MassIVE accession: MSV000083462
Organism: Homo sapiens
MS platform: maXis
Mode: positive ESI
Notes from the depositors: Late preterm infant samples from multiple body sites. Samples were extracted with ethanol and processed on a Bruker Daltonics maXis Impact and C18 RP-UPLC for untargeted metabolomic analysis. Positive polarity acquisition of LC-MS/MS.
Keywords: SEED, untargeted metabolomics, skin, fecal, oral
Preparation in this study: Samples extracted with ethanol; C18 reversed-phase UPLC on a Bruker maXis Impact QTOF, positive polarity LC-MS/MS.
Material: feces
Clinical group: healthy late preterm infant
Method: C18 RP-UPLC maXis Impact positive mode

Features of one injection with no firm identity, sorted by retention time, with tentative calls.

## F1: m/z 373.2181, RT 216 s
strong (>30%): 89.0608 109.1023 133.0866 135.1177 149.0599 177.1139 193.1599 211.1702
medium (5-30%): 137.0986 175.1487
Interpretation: Tentatively CC1=C(CCC(C)OC2OC(CO)C(O)C(O)C2O)C(C)(C)CC(=O)C1 or a related isomer (C19H32O7, [M+H]+). This scan alone may not settle the call.
Fragment ions: 89.0608 = C4H9O2+; 109.1023 = C8H13+; 133.0866 = C6H13O3+; 135.1177 = C10H15+; 149.0599 = C9H9O2+; 175.1487 = C13H19+; 177.1139 = C8H17O4+; 193.1599 = C13H21O+; 211.1702 = C13H23O2+
Chance of each structure for C19H32O7 [M+H]+: 45% CC1=C(CCC(C)OC2OC(CO)C(O)C(O)C2O)C(C)(C)CC(=O)C1; 55% not listed

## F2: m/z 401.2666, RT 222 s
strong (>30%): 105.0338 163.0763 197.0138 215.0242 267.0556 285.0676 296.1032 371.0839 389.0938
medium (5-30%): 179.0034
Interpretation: Ion formula C25H37O4+; adduct and structure open. Some main peaks are unassigned, so the spectrum may be mixed.

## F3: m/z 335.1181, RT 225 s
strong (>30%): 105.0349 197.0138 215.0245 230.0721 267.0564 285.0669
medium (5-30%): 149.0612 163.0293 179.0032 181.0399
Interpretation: Precursor loses C5H8 to 267.0564. Formula candidates: C15H19N4O3S+ (97% of fragment height).

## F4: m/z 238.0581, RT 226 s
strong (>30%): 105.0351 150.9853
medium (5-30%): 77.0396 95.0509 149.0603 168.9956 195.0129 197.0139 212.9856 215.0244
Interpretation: Reads as iron adduct ion (FeC7H20NO2S+).

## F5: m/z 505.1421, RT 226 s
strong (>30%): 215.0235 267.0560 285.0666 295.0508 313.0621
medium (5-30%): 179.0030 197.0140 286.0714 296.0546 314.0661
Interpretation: Reads as iron adduct ion (FeC17H34N2O10Na+).

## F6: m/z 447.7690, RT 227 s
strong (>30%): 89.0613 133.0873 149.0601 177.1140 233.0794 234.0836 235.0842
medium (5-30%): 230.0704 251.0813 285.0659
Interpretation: Small ions: 89.0613 C4H9O2+.

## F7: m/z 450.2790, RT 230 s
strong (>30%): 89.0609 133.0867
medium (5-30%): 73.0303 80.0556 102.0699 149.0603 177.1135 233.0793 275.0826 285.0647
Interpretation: Small ions: 89.0609 C4H9O2+, 73.0303 C3H5O2+.

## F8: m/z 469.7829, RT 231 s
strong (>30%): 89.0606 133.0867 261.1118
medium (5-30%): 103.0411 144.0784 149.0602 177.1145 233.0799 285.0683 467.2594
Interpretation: Small ions: 89.0606 C4H9O2+.

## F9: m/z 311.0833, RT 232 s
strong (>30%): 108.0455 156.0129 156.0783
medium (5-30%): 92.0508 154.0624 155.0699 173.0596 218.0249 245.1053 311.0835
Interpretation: Likely Sulfadimethoxine, COc1cc(NS(=O)(=O)c2ccc(N)cc2)nc(OC)n1 (C12H14N4O4S, [M+H]+). Likely class: Benzene and substituted derivatives.
Fragment ions: 92.0508 = C6H6N+ (piece *c1ccc(N)cc1); 108.0455 = C6H6NO+; 154.0624 = C6H8N3O2+ (piece *Nc1cc(OC)nc(OC)n1); 155.0699 = C8H11O3+; 156.0129 = C6H6NO2S+ (piece *S(=O)(=O)c1ccc(N)cc1); 245.1053 = C12H13N4O2+; 311.0835 = C12H15N4O4S+ precursor
Chance of each structure for C12H14N4O4S [M+H]+: 79% Sulfadimethoxine, COc1cc(NS(=O)(=O)c2ccc(N)cc2)nc(OC)n1; 9% sulphamoprine, COc1cc(OC)nc(NS(=O)(=O)c2ccc(N)cc2)n1; 5% Sulfadoxine, COc1ncnc(NS(=O)(=O)c2ccc(N)cc2)c1OC; 7% not listed

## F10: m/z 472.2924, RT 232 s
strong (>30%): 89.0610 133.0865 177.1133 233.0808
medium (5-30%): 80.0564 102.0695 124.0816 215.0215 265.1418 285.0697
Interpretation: Ion formula probably C24H42NO8+. This scan alone may not settle the call.
Fragment ions: 89.0610 = C4H9O2+; 133.0865 = C6H13O3+; 177.1133 = C8H17O4+; 233.0808 = C13H13O4+; 265.1418 = C15H21O4+

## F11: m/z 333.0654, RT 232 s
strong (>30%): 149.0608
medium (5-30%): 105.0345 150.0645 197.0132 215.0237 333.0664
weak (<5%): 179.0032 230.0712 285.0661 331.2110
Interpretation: Likely Sulfadimethoxine, COc1cc(NS(=O)(=O)c2ccc(N)cc2)nc(OC)n1 (C12H14N4O4S, [M+Na]+). Likely class: Benzene and substituted derivatives. Another ion of the same compound would help confirm this.
Fragment ions: 105.0345 = C7H5O+; 149.0608 = C9H9O2+; 333.0664 = C12H14N4NaO4S+ precursor

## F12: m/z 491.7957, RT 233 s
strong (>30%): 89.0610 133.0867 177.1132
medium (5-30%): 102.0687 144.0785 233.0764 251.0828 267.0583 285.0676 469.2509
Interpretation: Small ions: 89.0610 C4H9O2+.

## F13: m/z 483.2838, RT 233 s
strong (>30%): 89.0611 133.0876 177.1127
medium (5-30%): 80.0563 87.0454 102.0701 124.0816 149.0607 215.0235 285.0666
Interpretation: Ion formula probably C22H43O11+.
Fragment ions: 87.0454 = C4H7O2+; 89.0611 = C4H9O2+; 133.0876 = C6H13O3+; 149.0607 = C9H9O2+; 177.1127 = C8H17O4+

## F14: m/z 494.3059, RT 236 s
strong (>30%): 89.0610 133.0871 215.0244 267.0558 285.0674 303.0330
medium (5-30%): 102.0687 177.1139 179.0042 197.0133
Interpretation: Small ions: 89.0610 C4H9O2+.

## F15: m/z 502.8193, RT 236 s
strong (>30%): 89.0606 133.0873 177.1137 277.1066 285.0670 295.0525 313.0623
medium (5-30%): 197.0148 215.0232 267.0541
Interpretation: Small ions: 89.0606 C4H9O2+.

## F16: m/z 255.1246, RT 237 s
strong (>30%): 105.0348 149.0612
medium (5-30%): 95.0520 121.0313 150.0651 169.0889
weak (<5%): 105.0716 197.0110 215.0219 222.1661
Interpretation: Likely 2-[2-(2-hydroxyethoxy)ethoxy]ethyl benzoate, O=C(OCCOCCOCCO)c1ccccc1 (C13H18O5, [M+H]+). Likely class: Benzene and substituted derivatives. This scan alone may not settle the call.
Fragment ions: 105.0348 = C7H5O+ benzoyl; 149.0612 = C9H9O2+ (piece *CCOC(=O)c1ccccc1)
Chance of each structure for C13H18O5 [M+H]+: 72% 2-[2-(2-hydroxyethoxy)ethoxy]ethyl benzoate, O=C(OCCOCCOCCO)c1ccccc1; 28% not listed

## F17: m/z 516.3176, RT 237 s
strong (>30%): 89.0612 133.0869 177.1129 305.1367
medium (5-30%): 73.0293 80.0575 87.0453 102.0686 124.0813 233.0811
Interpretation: Ion formula probably C26H46NO9+.
Fragment ions: 73.0293 = C3H5O2+; 87.0453 = C4H7O2+; 89.0612 = C4H9O2+; 133.0869 = C6H13O3+; 177.1129 = C8H17O4+; 233.0811 = C13H13O4+

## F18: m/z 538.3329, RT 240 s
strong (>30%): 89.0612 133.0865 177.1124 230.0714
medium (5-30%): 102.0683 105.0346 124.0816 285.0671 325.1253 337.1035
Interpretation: Small ions: 89.0612 C4H9O2+.

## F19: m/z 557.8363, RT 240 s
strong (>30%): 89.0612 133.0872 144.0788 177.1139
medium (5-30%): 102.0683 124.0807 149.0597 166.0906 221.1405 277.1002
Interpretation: Small ions: 89.0612 C4H9O2+.

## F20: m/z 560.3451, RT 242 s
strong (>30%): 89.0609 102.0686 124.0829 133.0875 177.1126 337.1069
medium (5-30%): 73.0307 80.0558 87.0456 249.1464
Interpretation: Small ions: 89.0609 C4H9O2+, 87.0456 C4H7O2+.

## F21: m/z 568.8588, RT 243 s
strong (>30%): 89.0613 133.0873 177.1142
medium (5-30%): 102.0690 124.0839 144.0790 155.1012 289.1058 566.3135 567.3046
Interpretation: Small ions: 89.0613 C4H9O2+.

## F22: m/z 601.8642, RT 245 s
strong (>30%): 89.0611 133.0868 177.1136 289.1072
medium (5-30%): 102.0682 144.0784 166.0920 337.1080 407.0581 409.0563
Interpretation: Small ions: 89.0611 C4H9O2+.

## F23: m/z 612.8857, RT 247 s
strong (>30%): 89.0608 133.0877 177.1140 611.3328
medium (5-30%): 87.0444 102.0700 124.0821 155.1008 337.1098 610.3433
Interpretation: Small ions: 89.0608 C4H9O2+, 87.0444 C4H7O2+.

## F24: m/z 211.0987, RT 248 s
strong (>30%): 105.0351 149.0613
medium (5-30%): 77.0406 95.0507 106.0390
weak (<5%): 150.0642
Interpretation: Likely 2-(2-Hydroxyethoxy)ethyl benzoate, O=C(OCCOCCO)c1ccccc1 (C11H14O4, [M+H]+). Likely class: Benzene and substituted derivatives.
Fragment ions: 77.0406 = C6H5+ phenyl; 95.0507 = C6H7O+; 105.0351 = C7H5O+ benzoyl; 149.0613 = C9H9O2+ (piece *CCOC(=O)c1ccccc1)
Chance of each structure for C11H14O4 [M+H]+: 75% 2-(2-Hydroxyethoxy)ethyl benzoate, O=C(OCCOCCO)c1ccccc1; 25% not listed

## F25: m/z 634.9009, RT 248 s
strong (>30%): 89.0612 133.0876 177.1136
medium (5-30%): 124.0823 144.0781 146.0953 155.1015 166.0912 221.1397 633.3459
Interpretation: Small ions: 89.0612 C4H9O2+.

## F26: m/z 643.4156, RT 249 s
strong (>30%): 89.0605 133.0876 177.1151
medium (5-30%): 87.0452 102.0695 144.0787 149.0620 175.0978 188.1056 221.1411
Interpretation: Small ions: 89.0605 C4H9O2+, 87.0452 C4H7O2+.

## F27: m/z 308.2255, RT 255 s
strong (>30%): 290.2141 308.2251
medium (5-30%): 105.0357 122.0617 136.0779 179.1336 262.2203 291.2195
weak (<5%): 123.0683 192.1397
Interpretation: Likely formula C18H29NO3 ([M+H]+, ion C18H30NO3+). This scan alone may not settle the call.
Fragment ions: 122.0617 = C7H8NO+; 192.1397 = C12H18NO+; 290.2141 = C18H28NO2+; 308.2251 = C18H30NO3+ precursor

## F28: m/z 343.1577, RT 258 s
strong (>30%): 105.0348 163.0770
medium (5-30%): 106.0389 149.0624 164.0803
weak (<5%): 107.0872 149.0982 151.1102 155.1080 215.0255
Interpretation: Tentatively Di(propylene glycol) dibenzoate, CC(COCC(C)OC(=O)c1ccccc1)OC(=O)c1ccccc1 (C20H22O5, [M+H]+). Likely class: Benzene and substituted derivatives.
Fragment ions: 105.0348 = C7H5O+; 107.0872 = C8H11+; 155.1080 = C9H15O2+; 163.0770 = C10H11O2+
Chance of each structure for C20H22O5 [M+H]+: 58% Di(propylene glycol) dibenzoate, CC(COCC(C)OC(=O)c1ccccc1)OC(=O)c1ccccc1; 11% 2-(2-benzoyloxypropoxy)propyl benzoate, CC(COC(=O)c1ccccc1)OCC(C)OC(=O)c1ccccc1; 10% 3-(3-benzoyloxypropoxy)propyl benzoate, O=C(OCCCOCCCOC(=O)c1ccccc1)c1ccccc1; 9% 2-(1-benzoyloxypropan-2-yloxy)propyl benzoate, CC(COC(=O)c1ccccc1)OC(C)COC(=O)c1ccccc1; 12% not listed

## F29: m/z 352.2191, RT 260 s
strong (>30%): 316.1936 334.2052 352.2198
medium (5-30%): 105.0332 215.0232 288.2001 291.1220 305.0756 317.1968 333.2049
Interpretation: Ion formula probably C16H31N3NaO4+. This spectrum alone may not be enough to confirm it.

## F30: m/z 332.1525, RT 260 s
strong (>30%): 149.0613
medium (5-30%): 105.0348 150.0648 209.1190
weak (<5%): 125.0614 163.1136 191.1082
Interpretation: Likely Diethylene glycol dibenzoate, O=C(OCCOCCOC(=O)c1ccccc1)c1ccccc1 (C18H18O5, [M+NH4]+). Likely class: Benzene and substituted derivatives. This scan alone may not settle the call.
Fragment ions: 105.0348 = C7H5O+ benzoyl; 125.0614 = C7H9O2+; 149.0613 = C9H9O2+ (piece *CCOC(=O)c1ccccc1); 209.1190 = C12H17O3+
Chance of each structure for C18H18O5 [M+NH4]+: 85% Diethylene glycol dibenzoate, O=C(OCCOCCOC(=O)c1ccccc1)c1ccccc1; 15% not listed

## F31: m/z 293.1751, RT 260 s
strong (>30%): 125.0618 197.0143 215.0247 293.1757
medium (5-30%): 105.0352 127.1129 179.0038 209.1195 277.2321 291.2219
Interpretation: Likely formula C17H24O4 ([M+H]+, ion C17H25O4+). Some main peaks are unassigned, so the spectrum may be mixed.

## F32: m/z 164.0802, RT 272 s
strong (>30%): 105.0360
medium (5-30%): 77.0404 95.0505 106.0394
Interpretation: Ion formula probably C10H11O2+. What was isolated is the M+1 isotope of that ion.

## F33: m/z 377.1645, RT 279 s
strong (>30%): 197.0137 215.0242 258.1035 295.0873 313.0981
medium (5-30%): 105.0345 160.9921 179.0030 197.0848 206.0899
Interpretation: Formula candidates: C18H25N4O3S+ (94% of fragment height).

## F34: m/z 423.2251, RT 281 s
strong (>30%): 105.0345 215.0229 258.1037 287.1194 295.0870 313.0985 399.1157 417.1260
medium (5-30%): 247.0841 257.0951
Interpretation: Unassigned.
